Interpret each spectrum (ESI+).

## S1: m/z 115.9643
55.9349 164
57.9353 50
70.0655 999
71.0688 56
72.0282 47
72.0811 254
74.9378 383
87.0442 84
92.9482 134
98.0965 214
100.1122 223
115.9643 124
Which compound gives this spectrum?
No confident formula. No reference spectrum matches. Eluted at 3.5 min.

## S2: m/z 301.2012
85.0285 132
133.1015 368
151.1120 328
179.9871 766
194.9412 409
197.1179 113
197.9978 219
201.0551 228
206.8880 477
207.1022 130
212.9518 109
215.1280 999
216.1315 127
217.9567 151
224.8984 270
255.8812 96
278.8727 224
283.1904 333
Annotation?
Tentative composition C16H29O5+. Some main peaks are unassigned, so the spectrum may be mixed. Eluted at 3.6 min.

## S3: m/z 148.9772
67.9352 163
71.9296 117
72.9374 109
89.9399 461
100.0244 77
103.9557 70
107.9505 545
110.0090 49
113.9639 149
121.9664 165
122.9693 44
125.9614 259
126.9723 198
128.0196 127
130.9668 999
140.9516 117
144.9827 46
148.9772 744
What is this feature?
Reads as inorganic or metal-containing ion. Eluted at 3.6 min.

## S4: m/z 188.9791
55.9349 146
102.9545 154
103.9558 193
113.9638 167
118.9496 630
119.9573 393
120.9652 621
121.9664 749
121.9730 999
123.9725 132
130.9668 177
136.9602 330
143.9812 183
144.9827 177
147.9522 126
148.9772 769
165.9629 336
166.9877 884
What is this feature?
Reads as inorganic or metal-containing ion. Eluted at 3.6 min.

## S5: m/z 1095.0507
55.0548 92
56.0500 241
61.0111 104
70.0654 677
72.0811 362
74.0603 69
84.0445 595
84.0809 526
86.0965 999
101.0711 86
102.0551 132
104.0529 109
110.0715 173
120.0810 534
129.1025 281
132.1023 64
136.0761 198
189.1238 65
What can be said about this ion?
Small ions: 136.0761 C8H10NO+, 132.1023 C6H14NO2+, 129.1025 C6H13N2O+, 120.0810 C8H10N+, 110.0715 C5H8N3+, 102.0551 C4H8NO2+, 101.0711 C4H9N2O+, 86.0965 C5H12N+, 84.0809 C5H10N+, 84.0445 C4H6NO+, 74.0603 C3H8NO+, 72.0811 C4H10N+, 70.0654 C4H8N+, 56.0500 C3H6N+, 55.0548 C4H7+. Commonly read as 136.0761 (tyrosine immonium), 120.0810 (phenylalanine immonium), 110.0715 (histidine immonium), though other structures fit. No confident formula. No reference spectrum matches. Eluted at 3.6 min.

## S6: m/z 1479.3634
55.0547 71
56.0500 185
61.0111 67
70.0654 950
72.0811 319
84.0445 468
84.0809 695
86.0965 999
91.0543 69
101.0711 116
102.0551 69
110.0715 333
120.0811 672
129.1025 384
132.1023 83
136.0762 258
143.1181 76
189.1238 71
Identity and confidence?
Small ions: 143.1181 C7H15N2O+, 136.0762 C8H10NO+, 132.1023 C6H14NO2+, 129.1025 C6H13N2O+, 120.0811 C8H10N+, 110.0715 C5H8N3+, 102.0551 C4H8NO2+, 101.0711 C4H9N2O+, 91.0543 C7H7+, 86.0965 C5H12N+, 84.0809 C5H10N+, 84.0445 C4H6NO+, 72.0811 C4H10N+, 70.0654 C4H8N+, 56.0500 C3H6N+, 55.0547 C4H7+. Commonly read as 136.0762 (tyrosine immonium), 120.0811 (phenylalanine immonium), 110.0715 (histidine immonium), though other structures fit. No confident formula. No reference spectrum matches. Eluted at 3.7 min.

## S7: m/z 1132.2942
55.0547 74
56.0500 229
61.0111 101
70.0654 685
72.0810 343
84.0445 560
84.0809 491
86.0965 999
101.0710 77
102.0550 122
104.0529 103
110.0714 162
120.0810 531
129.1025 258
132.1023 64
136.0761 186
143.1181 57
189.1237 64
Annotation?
Small ions: 143.1181 C7H15N2O+, 136.0761 C8H10NO+, 132.1023 C6H14NO2+, 129.1025 C6H13N2O+, 120.0810 C8H10N+, 110.0714 C5H8N3+, 102.0550 C4H8NO2+, 101.0710 C4H9N2O+, 86.0965 C5H12N+, 84.0809 C5H10N+, 84.0445 C4H6NO+, 72.0810 C4H10N+, 70.0654 C4H8N+, 56.0500 C3H6N+, 55.0547 C4H7+. Commonly read as 136.0761 (tyrosine immonium), 120.0810 (phenylalanine immonium), 110.0714 (histidine immonium), though other structures fit. No confident formula. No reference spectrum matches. Eluted at 3.7 min.

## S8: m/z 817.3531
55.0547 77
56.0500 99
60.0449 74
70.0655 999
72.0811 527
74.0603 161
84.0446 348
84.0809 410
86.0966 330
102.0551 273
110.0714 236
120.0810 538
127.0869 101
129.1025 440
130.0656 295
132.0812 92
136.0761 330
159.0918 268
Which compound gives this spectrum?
Small ions: 159.0918 C10H11N2+, 136.0761 C8H10NO+, 132.0812 C9H10N+, 130.0656 C9H8N+, 129.1025 C6H13N2O+, 127.0869 C6H11N2O+, 120.0810 C8H10N+, 110.0714 C5H8N3+, 102.0551 C4H8NO2+, 86.0966 C5H12N+, 84.0809 C5H10N+, 84.0446 C4H6NO+, 74.0603 C3H8NO+, 72.0811 C4H10N+, 70.0655 C4H8N+, 60.0449 C2H6NO+, 56.0500 C3H6N+, 55.0547 C4H7+. Commonly read as 159.0918 (tryptophan immonium), 136.0761 (tyrosine immonium), 130.0656 (indole methylene), though other structures fit. No confident formula. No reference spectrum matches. Eluted at 3.7 min.

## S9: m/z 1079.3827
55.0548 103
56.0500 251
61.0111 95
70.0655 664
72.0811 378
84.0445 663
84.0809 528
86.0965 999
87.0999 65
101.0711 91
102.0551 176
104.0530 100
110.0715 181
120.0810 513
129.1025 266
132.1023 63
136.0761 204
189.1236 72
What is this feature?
Small ions: 136.0761 C8H10NO+, 132.1023 C6H14NO2+, 129.1025 C6H13N2O+, 120.0810 C8H10N+, 110.0715 C5H8N3+, 102.0551 C4H8NO2+, 101.0711 C4H9N2O+, 86.0965 C5H12N+, 84.0809 C5H10N+, 84.0445 C4H6NO+, 72.0811 C4H10N+, 70.0655 C4H8N+, 56.0500 C3H6N+, 55.0548 C4H7+. Commonly read as 136.0761 (tyrosine immonium), 120.0810 (phenylalanine immonium), 110.0715 (histidine immonium), though other structures fit. No confident formula. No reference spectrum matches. Eluted at 3.7 min.

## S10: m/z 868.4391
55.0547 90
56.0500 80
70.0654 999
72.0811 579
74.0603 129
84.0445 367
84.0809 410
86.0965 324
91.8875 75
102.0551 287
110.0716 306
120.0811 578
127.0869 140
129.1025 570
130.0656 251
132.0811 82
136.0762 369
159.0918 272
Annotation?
Small ions: 159.0918 C10H11N2+, 136.0762 C8H10NO+, 132.0811 C9H10N+, 130.0656 C9H8N+, 129.1025 C6H13N2O+, 127.0869 C6H11N2O+, 120.0811 C8H10N+, 110.0716 C5H8N3+, 102.0551 C4H8NO2+, 86.0965 C5H12N+, 84.0809 C5H10N+, 84.0445 C4H6NO+, 74.0603 C3H8NO+, 72.0811 C4H10N+, 70.0654 C4H8N+, 56.0500 C3H6N+, 55.0547 C4H7+. Commonly read as 159.0918 (tryptophan immonium), 136.0762 (tyrosine immonium), 130.0656 (indole methylene), though other structures fit. No confident formula. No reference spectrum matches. Eluted at 3.7 min.

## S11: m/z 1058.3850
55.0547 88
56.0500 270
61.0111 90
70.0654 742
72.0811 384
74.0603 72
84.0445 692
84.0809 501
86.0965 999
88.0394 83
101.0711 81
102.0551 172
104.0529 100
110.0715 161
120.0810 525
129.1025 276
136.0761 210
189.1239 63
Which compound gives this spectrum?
Small ions: 136.0761 C8H10NO+, 129.1025 C6H13N2O+, 120.0810 C8H10N+, 110.0715 C5H8N3+, 102.0551 C4H8NO2+, 101.0711 C4H9N2O+, 88.0394 C3H6NO2+, 86.0965 C5H12N+, 84.0809 C5H10N+, 84.0445 C4H6NO+, 74.0603 C3H8NO+, 72.0811 C4H10N+, 70.0654 C4H8N+, 56.0500 C3H6N+, 55.0547 C4H7+. Commonly read as 136.0761 (tyrosine immonium), 120.0810 (phenylalanine immonium), 110.0715 (histidine immonium), though other structures fit. No confident formula. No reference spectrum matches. Eluted at 3.7 min.

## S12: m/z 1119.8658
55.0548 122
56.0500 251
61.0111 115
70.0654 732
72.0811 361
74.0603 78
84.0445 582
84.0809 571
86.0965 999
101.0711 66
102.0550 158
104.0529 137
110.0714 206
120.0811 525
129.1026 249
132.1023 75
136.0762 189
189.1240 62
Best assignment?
Small ions: 136.0762 C8H10NO+, 132.1023 C6H14NO2+, 129.1026 C6H13N2O+, 120.0811 C8H10N+, 110.0714 C5H8N3+, 102.0550 C4H8NO2+, 101.0711 C4H9N2O+, 86.0965 C5H12N+, 84.0809 C5H10N+, 84.0445 C4H6NO+, 74.0603 C3H8NO+, 72.0811 C4H10N+, 70.0654 C4H8N+, 56.0500 C3H6N+, 55.0548 C4H7+. Commonly read as 136.0762 (tyrosine immonium), 120.0811 (phenylalanine immonium), 110.0714 (histidine immonium), though other structures fit. No confident formula. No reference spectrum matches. Eluted at 3.7 min.

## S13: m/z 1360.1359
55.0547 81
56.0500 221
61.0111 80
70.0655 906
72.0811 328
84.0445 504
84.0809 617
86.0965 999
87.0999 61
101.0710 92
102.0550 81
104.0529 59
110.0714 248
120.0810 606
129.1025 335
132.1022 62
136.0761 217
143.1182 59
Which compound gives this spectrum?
Small ions: 143.1182 C7H15N2O+, 136.0761 C8H10NO+, 132.1022 C6H14NO2+, 129.1025 C6H13N2O+, 120.0810 C8H10N+, 110.0714 C5H8N3+, 102.0550 C4H8NO2+, 101.0710 C4H9N2O+, 86.0965 C5H12N+, 84.0809 C5H10N+, 84.0445 C4H6NO+, 72.0811 C4H10N+, 70.0655 C4H8N+, 56.0500 C3H6N+, 55.0547 C4H7+. Commonly read as 136.0761 (tyrosine immonium), 120.0810 (phenylalanine immonium), 110.0714 (histidine immonium), though other structures fit. No confident formula. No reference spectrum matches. Eluted at 3.8 min.

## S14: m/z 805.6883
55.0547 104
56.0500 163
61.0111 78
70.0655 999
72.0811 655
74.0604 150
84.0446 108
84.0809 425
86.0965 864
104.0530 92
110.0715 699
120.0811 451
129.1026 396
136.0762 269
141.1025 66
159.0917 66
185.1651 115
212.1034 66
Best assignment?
Small ions: 159.0917 C10H11N2+, 141.1025 C7H13N2O+, 136.0762 C8H10NO+, 129.1026 C6H13N2O+, 120.0811 C8H10N+, 110.0715 C5H8N3+, 86.0965 C5H12N+, 84.0809 C5H10N+, 84.0446 C4H6NO+, 74.0604 C3H8NO+, 72.0811 C4H10N+, 70.0655 C4H8N+, 56.0500 C3H6N+, 55.0547 C4H7+. Commonly read as 136.0762 (tyrosine immonium), 120.0811 (phenylalanine immonium), 110.0715 (histidine immonium), though other structures fit. No confident formula. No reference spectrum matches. Eluted at 3.8 min.

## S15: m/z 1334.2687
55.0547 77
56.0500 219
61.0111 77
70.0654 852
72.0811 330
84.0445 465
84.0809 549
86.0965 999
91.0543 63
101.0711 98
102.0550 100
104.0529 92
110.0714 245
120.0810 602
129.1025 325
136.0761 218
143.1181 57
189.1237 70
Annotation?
Small ions: 143.1181 C7H15N2O+, 136.0761 C8H10NO+, 129.1025 C6H13N2O+, 120.0810 C8H10N+, 110.0714 C5H8N3+, 102.0550 C4H8NO2+, 101.0711 C4H9N2O+, 91.0543 C7H7+, 86.0965 C5H12N+, 84.0809 C5H10N+, 84.0445 C4H6NO+, 72.0811 C4H10N+, 70.0654 C4H8N+, 56.0500 C3H6N+, 55.0547 C4H7+. Commonly read as 136.0761 (tyrosine immonium), 120.0810 (phenylalanine immonium), 110.0714 (histidine immonium), though other structures fit. No confident formula. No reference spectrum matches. Eluted at 3.8 min.

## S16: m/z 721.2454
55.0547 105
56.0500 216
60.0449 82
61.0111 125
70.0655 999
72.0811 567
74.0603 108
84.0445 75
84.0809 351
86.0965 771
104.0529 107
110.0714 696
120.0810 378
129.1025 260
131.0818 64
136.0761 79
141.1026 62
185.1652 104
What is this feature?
Small ions: 141.1026 C7H13N2O+, 136.0761 C8H10NO+, 131.0818 C5H11N2O2+, 129.1025 C6H13N2O+, 120.0810 C8H10N+, 110.0714 C5H8N3+, 86.0965 C5H12N+, 84.0809 C5H10N+, 84.0445 C4H6NO+, 74.0603 C3H8NO+, 72.0811 C4H10N+, 70.0655 C4H8N+, 60.0449 C2H6NO+, 56.0500 C3H6N+, 55.0547 C4H7+. Commonly read as 120.0810 (phenylalanine immonium), 110.0714 (histidine immonium), 86.0965 (leucine or isoleucine immonium), though other structures fit. Ranked ion formulas (unconfirmed): C25H45N4O18S+ (score 0.09, explains 100%). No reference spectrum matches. Eluted at 3.8 min.

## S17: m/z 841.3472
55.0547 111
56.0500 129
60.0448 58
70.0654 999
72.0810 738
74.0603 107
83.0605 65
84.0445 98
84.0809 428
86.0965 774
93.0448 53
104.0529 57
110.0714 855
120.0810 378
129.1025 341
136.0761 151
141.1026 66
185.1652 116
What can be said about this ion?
Small ions: 141.1026 C7H13N2O+, 136.0761 C8H10NO+, 129.1025 C6H13N2O+, 120.0810 C8H10N+, 110.0714 C5H8N3+, 93.0448 C5H5N2+, 86.0965 C5H12N+, 84.0809 C5H10N+, 84.0445 C4H6NO+, 83.0605 C4H7N2+, 74.0603 C3H8NO+, 72.0810 C4H10N+, 70.0654 C4H8N+, 60.0448 C2H6NO+, 56.0500 C3H6N+, 55.0547 C4H7+. Commonly read as 136.0761 (tyrosine immonium), 120.0810 (phenylalanine immonium), 110.0714 (histidine immonium), though other structures fit. No confident formula. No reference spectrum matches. Eluted at 3.8 min.

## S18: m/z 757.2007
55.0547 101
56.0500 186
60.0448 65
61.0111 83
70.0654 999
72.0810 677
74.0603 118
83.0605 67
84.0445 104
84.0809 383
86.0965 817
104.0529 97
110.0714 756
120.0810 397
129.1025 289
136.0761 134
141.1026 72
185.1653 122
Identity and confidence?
Small ions: 141.1026 C7H13N2O+, 136.0761 C8H10NO+, 129.1025 C6H13N2O+, 120.0810 C8H10N+, 110.0714 C5H8N3+, 86.0965 C5H12N+, 84.0809 C5H10N+, 84.0445 C4H6NO+, 83.0605 C4H7N2+, 74.0603 C3H8NO+, 72.0810 C4H10N+, 70.0654 C4H8N+, 60.0448 C2H6NO+, 56.0500 C3H6N+, 55.0547 C4H7+. Commonly read as 120.0810 (phenylalanine immonium), 110.0714 (histidine immonium), 86.0965 (leucine or isoleucine immonium), though other structures fit. Ranked ion formulas (unconfirmed): C27H42N4O17PS+ (score 0.13, explains 98%). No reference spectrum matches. Eluted at 3.9 min.

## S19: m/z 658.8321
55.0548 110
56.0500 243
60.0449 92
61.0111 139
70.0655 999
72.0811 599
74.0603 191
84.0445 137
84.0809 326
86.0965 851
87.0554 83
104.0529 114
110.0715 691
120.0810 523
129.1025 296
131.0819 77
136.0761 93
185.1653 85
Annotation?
Small ions: 136.0761 C8H10NO+, 131.0819 C5H11N2O2+, 129.1025 C6H13N2O+, 120.0810 C8H10N+, 110.0715 C5H8N3+, 87.0554 C3H7N2O+, 86.0965 C5H12N+, 84.0809 C5H10N+, 84.0445 C4H6NO+, 74.0603 C3H8NO+, 72.0811 C4H10N+, 70.0655 C4H8N+, 60.0449 C2H6NO+, 56.0500 C3H6N+, 55.0548 C4H7+. Commonly read as 120.0810 (phenylalanine immonium), 110.0715 (histidine immonium), 86.0965 (leucine or isoleucine immonium), though other structures fit. No confident formula. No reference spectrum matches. Eluted at 3.9 min.

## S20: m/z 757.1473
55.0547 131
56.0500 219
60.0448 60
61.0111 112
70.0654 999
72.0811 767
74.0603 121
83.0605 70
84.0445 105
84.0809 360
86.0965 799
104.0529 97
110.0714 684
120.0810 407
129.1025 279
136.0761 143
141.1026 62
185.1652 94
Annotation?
Small ions: 141.1026 C7H13N2O+, 136.0761 C8H10NO+, 129.1025 C6H13N2O+, 120.0810 C8H10N+, 110.0714 C5H8N3+, 86.0965 C5H12N+, 84.0809 C5H10N+, 84.0445 C4H6NO+, 83.0605 C4H7N2+, 74.0603 C3H8NO+, 72.0811 C4H10N+, 70.0654 C4H8N+, 60.0448 C2H6NO+, 56.0500 C3H6N+, 55.0547 C4H7+. Commonly read as 120.0810 (phenylalanine immonium), 110.0714 (histidine immonium), 84.0809 (lysine or pipecolate immonium), though other structures fit. No confident formula. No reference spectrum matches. Eluted at 3.9 min.

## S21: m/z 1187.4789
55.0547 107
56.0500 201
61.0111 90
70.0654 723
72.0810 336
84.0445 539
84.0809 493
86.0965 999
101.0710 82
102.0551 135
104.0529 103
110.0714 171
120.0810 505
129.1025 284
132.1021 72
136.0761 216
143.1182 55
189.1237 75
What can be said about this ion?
Small ions: 143.1182 C7H15N2O+, 136.0761 C8H10NO+, 132.1021 C6H14NO2+, 129.1025 C6H13N2O+, 120.0810 C8H10N+, 110.0714 C5H8N3+, 102.0551 C4H8NO2+, 101.0710 C4H9N2O+, 86.0965 C5H12N+, 84.0809 C5H10N+, 84.0445 C4H6NO+, 72.0810 C4H10N+, 70.0654 C4H8N+, 56.0500 C3H6N+, 55.0547 C4H7+. Commonly read as 136.0761 (tyrosine immonium), 120.0810 (phenylalanine immonium), 110.0714 (histidine immonium), though other structures fit. No confident formula. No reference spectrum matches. Eluted at 3.9 min.

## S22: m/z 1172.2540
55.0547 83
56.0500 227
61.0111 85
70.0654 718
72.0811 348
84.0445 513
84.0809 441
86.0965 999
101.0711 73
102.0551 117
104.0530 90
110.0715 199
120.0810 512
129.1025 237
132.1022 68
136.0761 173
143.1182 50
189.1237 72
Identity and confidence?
Small ions: 136.0761 C8H10NO+, 132.1022 C6H14NO2+, 129.1025 C6H13N2O+, 120.0810 C8H10N+, 110.0715 C5H8N3+, 102.0551 C4H8NO2+, 101.0711 C4H9N2O+, 86.0965 C5H12N+, 84.0809 C5H10N+, 84.0445 C4H6NO+, 72.0811 C4H10N+, 70.0654 C4H8N+, 56.0500 C3H6N+, 55.0547 C4H7+. Commonly read as 136.0761 (tyrosine immonium), 120.0810 (phenylalanine immonium), 110.0715 (histidine immonium), though other structures fit. No confident formula. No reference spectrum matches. Eluted at 4.0 min.

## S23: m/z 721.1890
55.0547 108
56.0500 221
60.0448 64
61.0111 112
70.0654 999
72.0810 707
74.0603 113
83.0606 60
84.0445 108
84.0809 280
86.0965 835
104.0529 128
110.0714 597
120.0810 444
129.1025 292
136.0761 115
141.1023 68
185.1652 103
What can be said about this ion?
Small ions: 141.1023 C7H13N2O+, 136.0761 C8H10NO+, 129.1025 C6H13N2O+, 120.0810 C8H10N+, 110.0714 C5H8N3+, 86.0965 C5H12N+, 84.0809 C5H10N+, 84.0445 C4H6NO+, 83.0606 C4H7N2+, 74.0603 C3H8NO+, 72.0810 C4H10N+, 70.0654 C4H8N+, 60.0448 C2H6NO+, 56.0500 C3H6N+, 55.0547 C4H7+. Commonly read as 120.0810 (phenylalanine immonium), 110.0714 (histidine immonium), 86.0965 (leucine or isoleucine immonium), though other structures fit. No confident formula. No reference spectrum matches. Eluted at 4.0 min.

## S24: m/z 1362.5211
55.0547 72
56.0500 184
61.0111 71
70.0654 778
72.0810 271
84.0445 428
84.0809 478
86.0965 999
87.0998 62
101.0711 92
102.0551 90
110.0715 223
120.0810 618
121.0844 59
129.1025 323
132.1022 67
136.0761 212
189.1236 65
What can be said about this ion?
Small ions: 136.0761 C8H10NO+, 132.1022 C6H14NO2+, 129.1025 C6H13N2O+, 120.0810 C8H10N+, 110.0715 C5H8N3+, 102.0551 C4H8NO2+, 101.0711 C4H9N2O+, 86.0965 C5H12N+, 84.0809 C5H10N+, 84.0445 C4H6NO+, 72.0810 C4H10N+, 70.0654 C4H8N+, 56.0500 C3H6N+, 55.0547 C4H7+. Commonly read as 136.0761 (tyrosine immonium), 120.0810 (phenylalanine immonium), 110.0715 (histidine immonium), though other structures fit. No confident formula. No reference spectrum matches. Eluted at 4.2 min.

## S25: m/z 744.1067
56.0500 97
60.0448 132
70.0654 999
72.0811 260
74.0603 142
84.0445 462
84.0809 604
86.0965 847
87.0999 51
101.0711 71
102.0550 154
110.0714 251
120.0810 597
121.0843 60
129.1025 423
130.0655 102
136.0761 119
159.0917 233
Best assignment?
Small ions: 159.0917 C10H11N2+, 136.0761 C8H10NO+, 130.0655 C9H8N+, 129.1025 C6H13N2O+, 120.0810 C8H10N+, 110.0714 C5H8N3+, 102.0550 C4H8NO2+, 101.0711 C4H9N2O+, 86.0965 C5H12N+, 84.0809 C5H10N+, 84.0445 C4H6NO+, 74.0603 C3H8NO+, 72.0811 C4H10N+, 70.0654 C4H8N+, 60.0448 C2H6NO+, 56.0500 C3H6N+. Commonly read as 159.0917 (tryptophan immonium), 120.0810 (phenylalanine immonium), 110.0714 (histidine immonium), though other structures fit. No confident formula. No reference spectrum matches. Eluted at 4.2 min.

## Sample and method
Species: Homo sapiens
Mass spectrometer: Q Exactive
Study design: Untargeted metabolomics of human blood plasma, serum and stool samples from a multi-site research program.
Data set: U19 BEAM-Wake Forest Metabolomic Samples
